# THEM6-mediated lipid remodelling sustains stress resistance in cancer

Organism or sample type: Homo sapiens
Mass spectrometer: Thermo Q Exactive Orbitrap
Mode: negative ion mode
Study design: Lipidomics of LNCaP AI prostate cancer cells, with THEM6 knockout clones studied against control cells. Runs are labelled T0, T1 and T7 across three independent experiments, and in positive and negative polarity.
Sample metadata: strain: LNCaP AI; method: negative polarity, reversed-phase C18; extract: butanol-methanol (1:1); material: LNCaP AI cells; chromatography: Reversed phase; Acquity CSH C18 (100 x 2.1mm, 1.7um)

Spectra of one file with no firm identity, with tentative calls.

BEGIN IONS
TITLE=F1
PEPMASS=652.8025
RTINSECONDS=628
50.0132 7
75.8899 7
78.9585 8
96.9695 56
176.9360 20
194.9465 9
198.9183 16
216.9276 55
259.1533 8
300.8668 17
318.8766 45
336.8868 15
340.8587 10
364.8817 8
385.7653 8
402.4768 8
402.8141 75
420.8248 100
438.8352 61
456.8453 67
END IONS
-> Likely inorganic or metal-containing ion.

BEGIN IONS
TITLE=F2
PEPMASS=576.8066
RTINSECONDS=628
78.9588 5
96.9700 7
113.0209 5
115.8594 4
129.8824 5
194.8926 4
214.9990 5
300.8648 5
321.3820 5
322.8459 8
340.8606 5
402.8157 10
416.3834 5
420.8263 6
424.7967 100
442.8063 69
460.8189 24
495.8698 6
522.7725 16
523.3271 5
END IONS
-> Likely inorganic or metal-containing ion.

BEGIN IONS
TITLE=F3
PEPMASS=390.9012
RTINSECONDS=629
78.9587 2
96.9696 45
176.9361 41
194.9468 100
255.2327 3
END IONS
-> Likely inorganic or metal-containing ion.

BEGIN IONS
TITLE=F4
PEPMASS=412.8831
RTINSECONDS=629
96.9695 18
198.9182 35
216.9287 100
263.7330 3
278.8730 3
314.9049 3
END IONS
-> Likely inorganic or metal-containing ion.

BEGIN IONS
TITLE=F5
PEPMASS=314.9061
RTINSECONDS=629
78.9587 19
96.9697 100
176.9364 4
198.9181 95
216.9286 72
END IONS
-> Likely inorganic or metal-containing ion.

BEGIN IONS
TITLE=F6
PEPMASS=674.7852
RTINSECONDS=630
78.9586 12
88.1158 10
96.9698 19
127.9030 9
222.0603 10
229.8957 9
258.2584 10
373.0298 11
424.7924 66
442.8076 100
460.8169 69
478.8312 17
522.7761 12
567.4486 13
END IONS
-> Likely inorganic or metal-containing ion.

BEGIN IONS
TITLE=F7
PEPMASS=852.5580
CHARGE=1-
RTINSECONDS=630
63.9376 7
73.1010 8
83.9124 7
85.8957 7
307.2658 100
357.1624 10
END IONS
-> Probably PC 42:10, C50H80NO8P, as [M-H]-.
Peak assignments: m/z 357.1624 C21H26O3P-

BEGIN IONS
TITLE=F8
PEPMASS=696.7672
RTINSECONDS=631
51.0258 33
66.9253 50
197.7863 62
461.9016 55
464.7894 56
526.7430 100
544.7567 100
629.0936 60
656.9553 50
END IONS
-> Likely inorganic or metal-containing ion.
